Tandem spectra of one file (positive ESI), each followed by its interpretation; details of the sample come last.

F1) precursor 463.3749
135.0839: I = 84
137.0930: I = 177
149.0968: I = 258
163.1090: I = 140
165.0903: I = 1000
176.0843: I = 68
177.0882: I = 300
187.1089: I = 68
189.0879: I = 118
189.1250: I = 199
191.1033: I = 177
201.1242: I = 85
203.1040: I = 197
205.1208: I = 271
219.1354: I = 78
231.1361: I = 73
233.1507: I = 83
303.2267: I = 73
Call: Composition C29H51O4+; not identified further. This scan alone may not settle the call. Eluted at 509 s.

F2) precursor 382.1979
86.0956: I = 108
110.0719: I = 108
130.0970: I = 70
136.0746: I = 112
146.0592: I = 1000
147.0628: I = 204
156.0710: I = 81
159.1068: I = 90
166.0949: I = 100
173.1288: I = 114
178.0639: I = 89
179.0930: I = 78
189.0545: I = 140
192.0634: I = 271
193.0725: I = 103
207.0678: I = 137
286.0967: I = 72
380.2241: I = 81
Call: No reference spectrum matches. No confident formula. By mass alone: 86.0956 C5H12N+. Eluted at 187 s.

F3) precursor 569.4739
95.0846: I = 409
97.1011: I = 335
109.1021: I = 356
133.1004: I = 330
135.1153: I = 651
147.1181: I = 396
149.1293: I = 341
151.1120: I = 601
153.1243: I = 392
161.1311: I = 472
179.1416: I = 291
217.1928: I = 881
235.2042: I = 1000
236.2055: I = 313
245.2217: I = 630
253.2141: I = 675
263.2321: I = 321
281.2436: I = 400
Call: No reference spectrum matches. No confident formula. By mass alone: 161.1311 C12H17+, 151.1120 C10H15O+, 133.1004 C10H13+, 97.1011 C7H13+, 95.0846 C7H11+. Eluted at 513 s.

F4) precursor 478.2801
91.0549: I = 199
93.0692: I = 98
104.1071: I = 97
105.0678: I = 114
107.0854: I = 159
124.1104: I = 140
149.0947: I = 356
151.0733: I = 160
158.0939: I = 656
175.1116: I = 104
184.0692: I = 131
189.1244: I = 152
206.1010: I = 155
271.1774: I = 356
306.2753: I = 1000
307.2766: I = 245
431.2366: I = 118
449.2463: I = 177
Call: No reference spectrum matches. No confident formula. By mass alone: 107.0854 C8H11+, 104.1071 C5H14NO+, 93.0692 C7H9+. Eluted at 368 s.

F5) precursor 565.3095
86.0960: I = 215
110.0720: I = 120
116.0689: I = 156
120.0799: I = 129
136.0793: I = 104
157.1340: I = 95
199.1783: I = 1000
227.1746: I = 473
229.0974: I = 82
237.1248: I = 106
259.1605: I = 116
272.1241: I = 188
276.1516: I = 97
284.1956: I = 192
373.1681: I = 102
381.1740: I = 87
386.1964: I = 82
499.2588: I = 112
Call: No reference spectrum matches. No confident formula. By mass alone: 120.0799 C8H10N+, 86.0960 C5H12N+. Commonly read as 86.0960 (leucine or isoleucine immonium), though other structures fit. Eluted at 213 s.

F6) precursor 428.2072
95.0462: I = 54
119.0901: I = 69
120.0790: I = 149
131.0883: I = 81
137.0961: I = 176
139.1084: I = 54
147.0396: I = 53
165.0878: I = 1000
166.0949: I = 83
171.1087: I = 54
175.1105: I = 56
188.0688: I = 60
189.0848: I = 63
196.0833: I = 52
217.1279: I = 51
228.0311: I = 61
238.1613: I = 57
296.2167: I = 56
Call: Tentative composition C21H34NO6S+. This scan alone may not settle the call. Much of the strong signal is not assigned to this ion. Eluted at 274 s.

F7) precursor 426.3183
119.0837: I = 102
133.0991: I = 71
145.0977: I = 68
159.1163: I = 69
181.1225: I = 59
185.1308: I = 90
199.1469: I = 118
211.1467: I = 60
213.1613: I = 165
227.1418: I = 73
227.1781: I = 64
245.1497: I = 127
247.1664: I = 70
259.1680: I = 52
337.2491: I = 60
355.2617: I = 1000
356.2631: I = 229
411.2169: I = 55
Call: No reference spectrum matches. Formula candidates: C24H44NO5+ 0.11. By mass alone: 159.1163 C12H15+. Eluted at 325 s.

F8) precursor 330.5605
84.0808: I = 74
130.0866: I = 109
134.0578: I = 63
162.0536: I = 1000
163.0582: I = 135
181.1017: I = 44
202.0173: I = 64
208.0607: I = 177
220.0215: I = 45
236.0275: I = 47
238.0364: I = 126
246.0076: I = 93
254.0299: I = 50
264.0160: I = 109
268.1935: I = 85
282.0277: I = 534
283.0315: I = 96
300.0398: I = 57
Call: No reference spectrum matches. No confident formula. By mass alone: 130.0866 C6H12NO2+, 84.0808 C5H10N+. Eluted at 169 s.

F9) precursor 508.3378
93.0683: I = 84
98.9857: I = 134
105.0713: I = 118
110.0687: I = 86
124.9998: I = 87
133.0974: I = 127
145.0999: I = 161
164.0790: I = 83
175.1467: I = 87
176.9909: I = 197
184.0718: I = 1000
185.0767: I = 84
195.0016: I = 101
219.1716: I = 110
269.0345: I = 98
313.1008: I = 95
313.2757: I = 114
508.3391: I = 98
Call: Tentatively the lipid LPC 17:1 or its isomer PC O-17:1 (C25H50NO7P, [M+H]+). Eluted at 393 s.
Fragment ions: m/z 124.9998 C2H6O4P+; m/z 145.0999 C11H13+; m/z 175.1467 C13H19+; m/z 184.0718 C5H15NO4P+; m/z 313.2757 C22H35N+•; m/z 508.3391 C25H51NO7P+ (precursor)

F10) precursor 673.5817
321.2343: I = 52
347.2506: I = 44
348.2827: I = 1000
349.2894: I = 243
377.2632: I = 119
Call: Composition C40H78N2NaO4+; not identified further. Eluted at 473 s.

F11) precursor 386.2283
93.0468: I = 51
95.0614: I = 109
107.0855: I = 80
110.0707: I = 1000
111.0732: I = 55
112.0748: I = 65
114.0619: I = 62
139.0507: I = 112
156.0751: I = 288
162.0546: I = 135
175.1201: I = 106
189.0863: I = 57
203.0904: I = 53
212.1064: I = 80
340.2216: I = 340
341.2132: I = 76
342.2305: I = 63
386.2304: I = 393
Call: Tentative composition C18H32N3O6+. This scan alone may not settle the call. Eluted at 174 s.
Fragment ions: m/z 107.0855 C8H11+; m/z 110.0707 C5H8N3+; m/z 156.0751 C6H10N3O2+; m/z 162.0546 C9H8NO2+; m/z 189.0863 C7H13N2O4+; m/z 203.0904 C9H15O5+; m/z 212.1064 C14H14NO+; m/z 340.2216 C17H30N3O4+ (CH2O2 lost); m/z 386.2304 C18H32N3O6+ (precursor)

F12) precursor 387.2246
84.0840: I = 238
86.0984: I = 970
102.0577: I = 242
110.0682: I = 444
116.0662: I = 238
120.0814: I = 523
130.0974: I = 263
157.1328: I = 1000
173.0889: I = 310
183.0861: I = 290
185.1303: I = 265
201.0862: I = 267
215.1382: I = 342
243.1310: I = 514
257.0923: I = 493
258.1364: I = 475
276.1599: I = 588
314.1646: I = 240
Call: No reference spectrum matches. No confident formula. Eluted at 185 s.

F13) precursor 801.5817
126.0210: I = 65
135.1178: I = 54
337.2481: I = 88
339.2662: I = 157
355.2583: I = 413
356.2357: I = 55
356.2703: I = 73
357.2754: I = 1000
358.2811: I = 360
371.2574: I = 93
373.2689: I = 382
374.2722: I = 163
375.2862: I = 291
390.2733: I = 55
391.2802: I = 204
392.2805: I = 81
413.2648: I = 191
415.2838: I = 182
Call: Tentative composition C48H81O9+. Eluted at 350 s.
Fragment ions: m/z 339.2662 C24H35O+; m/z 357.2754 C24H37O2+; m/z 371.2574 C24H35O3+; m/z 375.2862 C24H39O3+; m/z 391.2802 C24H39O4+; m/z 413.2648 C26H37O4+; m/z 415.2838 C26H39O4+

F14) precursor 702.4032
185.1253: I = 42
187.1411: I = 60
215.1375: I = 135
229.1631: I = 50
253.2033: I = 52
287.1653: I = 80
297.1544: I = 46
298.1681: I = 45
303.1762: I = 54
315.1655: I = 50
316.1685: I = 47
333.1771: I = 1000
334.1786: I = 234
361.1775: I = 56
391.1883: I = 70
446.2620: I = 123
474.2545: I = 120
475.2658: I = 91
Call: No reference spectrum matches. No confident formula. Eluted at 347 s.

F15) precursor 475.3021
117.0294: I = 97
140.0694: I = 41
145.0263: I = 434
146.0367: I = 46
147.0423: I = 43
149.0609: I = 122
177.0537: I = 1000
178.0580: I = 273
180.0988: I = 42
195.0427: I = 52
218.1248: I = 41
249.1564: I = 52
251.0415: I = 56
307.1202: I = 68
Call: Tentative composition C28H43O6+. This scan alone may not settle the call. Eluted at 484 s.
Fragment ions: m/z 177.0537 C10H9O3+; m/z 195.0427 C13H7O2+
Candidates for C28H42O6 [M+H]+, with the chance of each: COc1cc(C=CC(=O)OCCCCCCCCC=CCCCCCCCC(=O)O)ccc1O: 0.13; COC(=O)C=CCCCCCCCCCCCCCCOC(=O)C=Cc1ccc(O)c(OC)c1: 0.10; not listed: 0.77

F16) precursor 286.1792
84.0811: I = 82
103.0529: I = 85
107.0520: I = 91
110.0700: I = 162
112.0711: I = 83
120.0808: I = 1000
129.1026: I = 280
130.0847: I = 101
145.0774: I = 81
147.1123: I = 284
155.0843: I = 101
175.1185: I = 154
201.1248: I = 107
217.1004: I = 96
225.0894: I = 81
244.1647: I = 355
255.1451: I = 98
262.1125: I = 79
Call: Likely formula C18H23NO2 ([M+H]+, ion C18H24NO2+). Much of the strong signal is not assigned to this ion. Eluted at 158 s.

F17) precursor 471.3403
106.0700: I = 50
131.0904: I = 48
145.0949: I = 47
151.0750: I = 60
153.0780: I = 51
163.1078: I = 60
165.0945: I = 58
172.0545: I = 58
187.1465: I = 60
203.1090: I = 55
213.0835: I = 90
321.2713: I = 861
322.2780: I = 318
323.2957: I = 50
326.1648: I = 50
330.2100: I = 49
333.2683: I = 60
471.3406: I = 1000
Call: Tentative composition C28H48NaO4+. This scan alone may not settle the call. Eluted at 475 s.

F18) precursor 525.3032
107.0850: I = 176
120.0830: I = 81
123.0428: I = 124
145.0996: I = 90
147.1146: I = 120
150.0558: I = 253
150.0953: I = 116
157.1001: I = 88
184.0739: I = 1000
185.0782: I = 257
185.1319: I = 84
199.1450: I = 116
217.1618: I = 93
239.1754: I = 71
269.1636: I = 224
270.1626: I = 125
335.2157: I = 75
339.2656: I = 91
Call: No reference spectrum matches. No confident formula. By mass alone: 157.1001 C12H13+, 107.0850 C8H11+. Eluted at 367 s.

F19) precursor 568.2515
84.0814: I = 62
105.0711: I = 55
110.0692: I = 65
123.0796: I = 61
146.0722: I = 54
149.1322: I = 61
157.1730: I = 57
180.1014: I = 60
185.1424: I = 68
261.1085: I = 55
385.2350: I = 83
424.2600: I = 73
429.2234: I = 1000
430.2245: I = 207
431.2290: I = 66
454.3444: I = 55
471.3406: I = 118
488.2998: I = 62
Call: Likely formula C26H43NO9S ([M+Na]+, ion C26H43NNaO9S+). This ion alone may not settle the call. Eluted at 315 s.
Fragment ions: m/z 123.0796 C8H11O+; m/z 149.1322 C11H17+; m/z 180.1014 C10H14NO2+; m/z 261.1085 C13H18NaO4+

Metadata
Organism: Mus musculus
Instrument: maXis
Preparation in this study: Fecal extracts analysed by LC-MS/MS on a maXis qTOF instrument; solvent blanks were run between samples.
Run details: treatment: antibiotics (ampicillin, vancomycin, neomycin, metronidazole) and bile acid gavage; material: feces; method: maXis qTOF, LC-MS/MS; time: before antibiotics
Title: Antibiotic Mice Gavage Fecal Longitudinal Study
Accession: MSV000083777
